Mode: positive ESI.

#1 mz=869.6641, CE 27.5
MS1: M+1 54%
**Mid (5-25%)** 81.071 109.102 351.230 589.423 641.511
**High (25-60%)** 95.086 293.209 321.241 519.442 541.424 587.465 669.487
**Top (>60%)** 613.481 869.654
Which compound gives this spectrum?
The ion is C55H90NaO6+. Retention time: 16.7 min.
Peak assignments: 81.071 C6H9+ | 95.086 C7H11+ | 109.102 C8H13+ | 293.209 C16H30NaO3+ | 321.241 C18H34NaO3+ | 351.230 C22H32NaO2+ | 541.424 C33H58NaO4+ | 669.487 C43H66NaO4+

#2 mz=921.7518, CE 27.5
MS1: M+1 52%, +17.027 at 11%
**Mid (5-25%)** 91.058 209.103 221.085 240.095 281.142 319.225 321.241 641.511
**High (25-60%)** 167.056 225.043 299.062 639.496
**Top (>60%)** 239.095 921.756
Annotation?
Tentative composition C57H102NaO7+. A better scan would help confirm this. Retention time: 16.7 min.

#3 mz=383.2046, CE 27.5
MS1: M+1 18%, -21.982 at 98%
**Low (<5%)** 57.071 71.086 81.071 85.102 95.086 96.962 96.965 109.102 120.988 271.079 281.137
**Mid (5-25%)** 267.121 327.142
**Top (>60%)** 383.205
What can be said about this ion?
[M+Na]+ of C18H32O7, probably Tributyl citrate, CCCCOC(=O)CC(O)(CC(=O)OCCCC)C(=O)OCCCC. Retention time: 16.7 min.
Chance of each structure for C18H32O7 [M+Na]+: Tributyl citrate, CCCCOC(=O)CC(O)(CC(=O)OCCCC)C(=O)OCCCC (0.87) | tris(2-methylpropyl) 2-hydroxypropane-1,2,3-tricarboxylate, CC(C)COC(=O)CC(O)(CC(=O)OCC(C)C)C(=O)OCC(C)C (0.06) | other (0.07)
Peak assignments: 57.071 C4H9+ (piece *CCCC) | 71.086 C5H11+ | 81.071 C6H9+ | 85.102 C6H13+ | 95.086 C7H11+ | 109.102 C8H13+ | 267.121 C12H20NaO5+ | 281.137 C13H22NaO5+ | 327.142 C14H24NaO7+ loss of C4H8 | 383.205 precursor

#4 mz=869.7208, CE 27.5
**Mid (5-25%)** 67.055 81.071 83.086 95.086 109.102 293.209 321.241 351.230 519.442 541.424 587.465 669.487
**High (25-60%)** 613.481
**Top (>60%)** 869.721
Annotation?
The ion is C53H98NaO7+. Likely class: Glycerolipids. A better scan would help confirm this. The spectrum may be mixed. Retention time: 16.7 min.
Peak assignments: 67.055 C5H7+ | 81.071 C6H9+ | 83.086 C6H11+ | 95.086 C7H11+ | 109.102 C8H13+ | 293.209 C16H30NaO3+ | 321.241 C18H34NaO3+ | 541.424 C33H58NaO4+ | 587.465 C35H64NaO5+ | 869.721 precursor

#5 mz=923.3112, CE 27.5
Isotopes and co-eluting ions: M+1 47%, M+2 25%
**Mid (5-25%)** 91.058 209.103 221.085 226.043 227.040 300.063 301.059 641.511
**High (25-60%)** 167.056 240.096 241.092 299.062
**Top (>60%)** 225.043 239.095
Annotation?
Formula: undetermined. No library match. Retention time: 16.7 min.

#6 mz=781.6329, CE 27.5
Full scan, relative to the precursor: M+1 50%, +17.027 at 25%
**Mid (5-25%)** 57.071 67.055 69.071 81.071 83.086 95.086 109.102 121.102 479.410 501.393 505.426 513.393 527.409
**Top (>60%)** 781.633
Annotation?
Tentative composition C48H86NaO6+. Retention time: 16.8 min.
Peak assignments: 57.071 C4H9+ | 67.055 C5H7+ | 69.071 C5H9+ | 81.071 C6H9+ | 83.086 C6H11+ | 95.086 C7H11+ | 109.102 C8H13+ | 501.393 C30H54NaO4+ | 513.393 C31H54NaO4+ | 527.409 C32H56NaO4+ | 781.633 precursor

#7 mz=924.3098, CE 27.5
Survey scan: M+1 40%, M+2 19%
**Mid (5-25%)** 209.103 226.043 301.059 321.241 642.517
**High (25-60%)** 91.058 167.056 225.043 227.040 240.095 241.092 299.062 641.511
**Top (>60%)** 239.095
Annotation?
Formula: undetermined. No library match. Retention time: 16.8 min.

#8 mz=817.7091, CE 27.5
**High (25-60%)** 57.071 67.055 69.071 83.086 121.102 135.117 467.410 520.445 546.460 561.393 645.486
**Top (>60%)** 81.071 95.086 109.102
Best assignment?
A weak lead: SM 42:1;O2, C47H95N2O6P, [M+H]+. What was isolated is the M+2 isotope of that ion. The spectrum may be mixed. Retention time: 16.8 min.

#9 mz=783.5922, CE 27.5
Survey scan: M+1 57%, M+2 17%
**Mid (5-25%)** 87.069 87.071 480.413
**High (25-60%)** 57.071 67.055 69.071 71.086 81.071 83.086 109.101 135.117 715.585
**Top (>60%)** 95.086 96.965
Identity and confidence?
The ion is C47H84KO6+. Another ion of the same compound would help confirm this. Retention time: 16.8 min.
Peak assignments: 57.071 C4H9+ | 67.055 C5H7+ | 69.071 C5H9+ | 71.086 C5H11+ | 81.071 C6H9+ | 83.086 C6H11+ | 95.086 C7H11+ | 109.101 C8H13+ | 480.413 C32H57K+•

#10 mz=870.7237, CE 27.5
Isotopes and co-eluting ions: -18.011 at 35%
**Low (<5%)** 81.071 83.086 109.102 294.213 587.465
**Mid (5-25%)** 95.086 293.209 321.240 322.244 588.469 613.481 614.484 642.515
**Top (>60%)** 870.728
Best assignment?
The ion is C53H98NaO7+. What was isolated is the M+1 isotope of that ion. Retention time: 16.9 min.

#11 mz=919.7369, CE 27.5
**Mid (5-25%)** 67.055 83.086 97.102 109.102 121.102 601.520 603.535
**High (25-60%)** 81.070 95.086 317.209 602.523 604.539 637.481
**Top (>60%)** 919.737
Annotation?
Tentative composition C57H100NaO7+. The spectrum may be mixed. Retention time: 16.9 min.
Peak assignments: 67.055 C5H7+ | 81.070 C6H9+ | 83.086 C6H11+ | 95.086 C7H11+ | 97.102 C7H13+ | 109.102 C8H13+ | 603.535 C37H72NaO4+ | 637.481 C39H66NaO5+ | 919.737 precursor

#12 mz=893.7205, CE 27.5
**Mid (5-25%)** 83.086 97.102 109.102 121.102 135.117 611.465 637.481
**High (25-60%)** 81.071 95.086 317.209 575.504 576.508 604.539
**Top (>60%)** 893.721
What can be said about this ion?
The ion is C55H98NaO7+. A better scan would help confirm this. The spectrum may be mixed. Retention time: 16.9 min.
Peak assignments: 81.071 C6H9+ | 83.086 C6H11+ | 95.086 C7H11+ | 97.102 C7H13+ | 109.102 C8H13+ | 637.481 C39H66NaO5+ | 893.721 precursor

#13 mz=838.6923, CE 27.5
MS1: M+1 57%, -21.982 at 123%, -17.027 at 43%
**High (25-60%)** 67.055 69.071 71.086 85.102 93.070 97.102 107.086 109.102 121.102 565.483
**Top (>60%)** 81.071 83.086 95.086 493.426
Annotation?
Ion C53H92NO6+, likely [M+NH4]+ of C53H88O6; structure open. Retention time: 16.9 min.
Peak assignments: 67.055 C5H7+ | 69.071 C5H9+ | 71.086 C5H11+ | 81.071 C6H9+ | 83.086 C6H11+ | 85.102 C6H13+ | 93.070 C7H9+ | 95.086 C7H11+ | 97.102 C7H13+ | 107.086 C8H11+ | 109.102 C8H13+ | 493.426 C31H57O4+

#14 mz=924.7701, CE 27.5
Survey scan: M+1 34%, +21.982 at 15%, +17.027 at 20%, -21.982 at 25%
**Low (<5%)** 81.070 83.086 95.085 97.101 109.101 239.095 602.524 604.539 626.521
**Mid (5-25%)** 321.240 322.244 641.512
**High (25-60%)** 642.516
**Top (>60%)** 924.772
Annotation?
Tentative composition C57H104NaO7+. What was isolated is the M+1 isotope of that ion. Retention time: 16.9 min.

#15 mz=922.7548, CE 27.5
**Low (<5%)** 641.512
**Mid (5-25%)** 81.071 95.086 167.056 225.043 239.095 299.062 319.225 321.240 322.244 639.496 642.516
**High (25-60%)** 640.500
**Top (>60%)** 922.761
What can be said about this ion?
Tentative composition C57H102NaO7+. What was isolated is the M+1 isotope of that ion. The spectrum may be mixed. Retention time: 16.9 min.

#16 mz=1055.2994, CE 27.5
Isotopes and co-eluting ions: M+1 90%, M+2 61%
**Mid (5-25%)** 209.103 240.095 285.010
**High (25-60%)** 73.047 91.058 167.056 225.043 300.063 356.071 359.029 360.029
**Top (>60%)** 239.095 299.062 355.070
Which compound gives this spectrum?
Likely siloxane background ion. Retention time: 16.9 min.

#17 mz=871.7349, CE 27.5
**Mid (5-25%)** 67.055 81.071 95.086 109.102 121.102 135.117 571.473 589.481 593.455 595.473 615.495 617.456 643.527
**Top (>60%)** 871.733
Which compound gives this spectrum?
Small ions: 109.102 C8H13+, 95.086 C7H11+, 81.071 C6H9+, 67.055 C5H7+. Formula: undetermined. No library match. The spectrum may be mixed. Retention time: 17.0 min.

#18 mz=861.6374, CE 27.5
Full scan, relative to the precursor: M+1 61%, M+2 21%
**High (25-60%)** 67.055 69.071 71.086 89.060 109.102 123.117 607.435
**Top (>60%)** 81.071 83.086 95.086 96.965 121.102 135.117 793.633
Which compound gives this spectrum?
Tentative composition C53H90KO6+. Retention time: 17.0 min.
Peak assignments: 67.055 C5H7+ | 69.071 C5H9+ | 71.086 C5H11+ | 81.071 C6H9+ | 83.086 C6H11+ | 95.086 C7H11+ | 109.102 C8H13+ | 607.435 C34H64KO6+

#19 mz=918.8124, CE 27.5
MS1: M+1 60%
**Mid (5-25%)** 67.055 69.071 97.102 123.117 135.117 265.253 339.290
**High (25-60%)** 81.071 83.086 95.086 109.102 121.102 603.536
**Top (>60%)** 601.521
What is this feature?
Tentative composition C57H108NO7+. Retention time: 17.0 min.
Peak assignments: 67.055 C5H7+ | 69.071 C5H9+ | 81.071 C6H9+ | 83.086 C6H11+ | 95.086 C7H11+ | 97.102 C7H13+ | 109.102 C8H13+ | 265.253 C18H33O+ | 339.290 C21H39O3+ | 601.521 C39H69O4+ | 603.536 C39H71O4+

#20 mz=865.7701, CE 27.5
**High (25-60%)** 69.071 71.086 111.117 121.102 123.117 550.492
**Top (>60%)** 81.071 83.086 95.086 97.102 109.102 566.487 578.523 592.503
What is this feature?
Tentative composition C53H102NO7+. Retention time: 17.0 min.

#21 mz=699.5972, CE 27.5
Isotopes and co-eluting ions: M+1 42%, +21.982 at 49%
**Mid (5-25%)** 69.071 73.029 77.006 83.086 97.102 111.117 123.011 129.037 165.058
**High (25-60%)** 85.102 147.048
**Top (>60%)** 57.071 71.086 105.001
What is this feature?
Ion C42H83O5S+, likely [M+H]+ of C42H82O5S; structure open. Retention time: 17.0 min.
Chance of each structure for C42H82O5S [M+H]+: octadecyl 3-(3-octadecoxy-3-oxopropyl)sulfinylpropanoate, CCCCCCCCCCCCCCCCCCOC(=O)CCS(=O)CCC(=O)OCCCCCCCCCCCCCCCCCC (0.26) | other (0.74)
Peak assignments: 57.071 C4H9+ | 69.071 C5H9+ | 71.086 C5H11+ | 73.029 C3H5O2+ | 77.006 C2H5OS+ | 83.086 C6H11+ | 85.102 C6H13+ | 97.102 C7H13+ | 105.001 C3H5O2S+ | 111.117 C8H15+ | 123.011 C3H7O3S+ | 129.037 C6H9OS+ | 147.048 C6H11O2S+ | 165.058 C6H13O3S+

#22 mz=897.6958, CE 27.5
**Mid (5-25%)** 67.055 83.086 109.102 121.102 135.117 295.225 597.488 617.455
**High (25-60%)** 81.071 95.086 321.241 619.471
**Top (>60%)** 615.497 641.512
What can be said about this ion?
The ion is C57H94NaO6+. The spectrum may be mixed. Retention time: 17.0 min.
Peak assignments: 67.055 C5H7+ | 81.071 C6H9+ | 83.086 C6H11+ | 95.086 C7H11+ | 109.102 C8H13+ | 295.225 C16H32NaO3+ | 321.241 C18H34NaO3+ | 597.488 C37H66NaO4+ | 619.471 C39H64NaO4+

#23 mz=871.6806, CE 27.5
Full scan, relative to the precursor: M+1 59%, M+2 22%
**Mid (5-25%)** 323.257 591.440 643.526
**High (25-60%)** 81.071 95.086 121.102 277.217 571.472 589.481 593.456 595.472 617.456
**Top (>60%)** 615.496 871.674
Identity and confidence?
Tentative composition C55H92NaO6+. Likely class: Glycerolipids. Retention time: 17.0 min.
Peak assignments: 81.071 C6H9+ | 95.086 C7H11+ | 277.217 C18H29O2+ | 323.257 C18H36NaO3+ | 571.472 C35H64NaO4+ | 591.440 C37H60NaO4+ | 593.456 C37H62NaO4+ | 595.472 C37H64NaO4+ | 617.456 C39H62NaO4+ | 871.674 precursor

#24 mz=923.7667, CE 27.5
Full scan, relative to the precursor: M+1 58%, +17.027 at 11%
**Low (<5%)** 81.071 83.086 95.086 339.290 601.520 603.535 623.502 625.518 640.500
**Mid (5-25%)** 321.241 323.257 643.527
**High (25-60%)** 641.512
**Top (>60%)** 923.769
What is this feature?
Tentative composition C57H104NaO7+. A better scan would help confirm this. Retention time: 17.0 min.

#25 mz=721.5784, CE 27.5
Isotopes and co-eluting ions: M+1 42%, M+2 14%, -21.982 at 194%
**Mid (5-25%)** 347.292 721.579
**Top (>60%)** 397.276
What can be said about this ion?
Tentative composition C42H82NaO5S+. Another ion of the same compound would help confirm this. Retention time: 17.0 min.
Peak assignments: 397.276 C21H42NaO3S+ | 721.579 precursor

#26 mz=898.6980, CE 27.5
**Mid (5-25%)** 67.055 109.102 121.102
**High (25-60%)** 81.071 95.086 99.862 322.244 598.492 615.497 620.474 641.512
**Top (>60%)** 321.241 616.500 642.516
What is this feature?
Tentative composition C57H94NaO6+. The spectrum may be mixed. Retention time: 17.0 min.

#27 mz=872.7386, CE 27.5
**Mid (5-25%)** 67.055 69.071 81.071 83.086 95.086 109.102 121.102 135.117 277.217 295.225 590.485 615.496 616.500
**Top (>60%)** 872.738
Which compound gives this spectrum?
Tentative composition C53H100NaO7+. What was isolated is the M+1 isotope of that ion. The spectrum may be mixed. Retention time: 17.0 min.

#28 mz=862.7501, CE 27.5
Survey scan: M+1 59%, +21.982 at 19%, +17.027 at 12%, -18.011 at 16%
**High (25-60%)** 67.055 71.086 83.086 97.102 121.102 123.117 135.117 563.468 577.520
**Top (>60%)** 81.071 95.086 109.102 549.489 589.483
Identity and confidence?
Tentative composition C53H100NO7+. Retention time: 17.1 min.
Peak assignments: 67.055 C5H7+ | 71.086 C5H11+ | 81.071 C6H9+ | 83.086 C6H11+ | 95.086 C7H11+ | 97.102 C7H13+ | 109.102 C8H13+ | 549.489 C35H65O4+ | 563.468 C35H63O5+ | 577.520 C37H69O4+ | 589.483 C37H65O5+

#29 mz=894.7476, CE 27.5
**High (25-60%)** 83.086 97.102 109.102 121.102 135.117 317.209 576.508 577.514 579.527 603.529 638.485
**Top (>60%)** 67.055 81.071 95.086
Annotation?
The ion is C57H98NO6+. What was isolated is the M+2 isotope of that ion. The spectrum may be mixed. Retention time: 17.1 min.

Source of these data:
Sample origin: Homo sapiens
Acquired on: Thermo Q Exactive Orbitrap
Extract: hexane phase (neutral lipids)
Material: adipose tissue
Clinical group: healthy
Sample metadata: extraction phase: HEX; sample source: Gluteal WAT; chromatography: Reversed phase; Thermo Accucore C18 (150 x 2.1mm,2.6um)
Study: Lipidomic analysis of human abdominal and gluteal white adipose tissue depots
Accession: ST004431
